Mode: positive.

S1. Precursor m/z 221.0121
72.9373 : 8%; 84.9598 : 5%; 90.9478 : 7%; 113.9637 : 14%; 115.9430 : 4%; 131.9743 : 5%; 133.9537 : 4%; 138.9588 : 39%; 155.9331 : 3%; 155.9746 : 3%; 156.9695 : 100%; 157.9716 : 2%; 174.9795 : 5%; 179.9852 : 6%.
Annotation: Reads as inorganic or metal-containing ion. RT 11.9 min.

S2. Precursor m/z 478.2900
57.0704 : 10% <C4H9+>; 67.0545 : 9% <C5H7+>; 83.0859 : 9% <C6H11+>; 83.9879 : 6%; 86.0965 : 90% <C5H12N+>; 93.0701 : 6% <C7H9+>; 95.0854 : 21% <C7H11+>; 97.1011 : 7% <C7H13+>; 123.1164 : 7% <C9H15+>; 125.0000 : 31% <C2H6O4P+>; 163.0155 : 24% <C5H8O4P+>; 184.0731 : 14% <C5H15NO4P+>; 337.2735 : 100% <C21H37O3+>; 338.2771 : 14%; 388.7478 : 7%; 419.2557 : 9% <C21H40O6P+>.
Annotation: Ion formula probably C23H45NO7P+. RT 11.8 min.

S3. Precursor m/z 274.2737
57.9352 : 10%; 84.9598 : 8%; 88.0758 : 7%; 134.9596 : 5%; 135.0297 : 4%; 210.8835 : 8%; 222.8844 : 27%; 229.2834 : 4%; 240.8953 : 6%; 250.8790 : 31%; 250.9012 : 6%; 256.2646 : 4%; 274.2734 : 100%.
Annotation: Ion formula C16H36NO2+; adduct and structure open. RT 11.9 min.

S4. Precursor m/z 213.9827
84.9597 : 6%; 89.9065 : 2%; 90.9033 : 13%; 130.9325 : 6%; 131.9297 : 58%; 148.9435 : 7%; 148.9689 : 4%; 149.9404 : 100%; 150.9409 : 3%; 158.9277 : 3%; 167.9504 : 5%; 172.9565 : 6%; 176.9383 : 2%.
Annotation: Reads as inorganic or metal-containing ion. RT 11.9 min.

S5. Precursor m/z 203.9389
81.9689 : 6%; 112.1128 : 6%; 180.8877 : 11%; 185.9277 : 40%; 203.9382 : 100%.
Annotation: Reads as inorganic or metal-containing ion. RT 12.4 min.

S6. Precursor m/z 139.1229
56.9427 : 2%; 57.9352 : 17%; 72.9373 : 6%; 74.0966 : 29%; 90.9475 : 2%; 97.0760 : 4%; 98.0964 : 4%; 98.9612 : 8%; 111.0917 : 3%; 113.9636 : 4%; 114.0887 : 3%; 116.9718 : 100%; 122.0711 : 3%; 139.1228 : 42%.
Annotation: Ion formula C8H15N2+; adduct and structure open. This scan alone may not settle the call. Much of the strong signal is not assigned to this ion. RT 11.8 min.

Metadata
Source: Mus musculus
Instrument: Q Exactive
Study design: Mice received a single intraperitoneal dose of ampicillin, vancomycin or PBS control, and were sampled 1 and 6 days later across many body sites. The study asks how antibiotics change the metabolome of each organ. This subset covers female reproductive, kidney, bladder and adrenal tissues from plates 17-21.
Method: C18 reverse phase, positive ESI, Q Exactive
Sex: female
Extract: methanol-water (1:1)
Material: vagina
Title: ABX 3D Mouse Plates 17-21
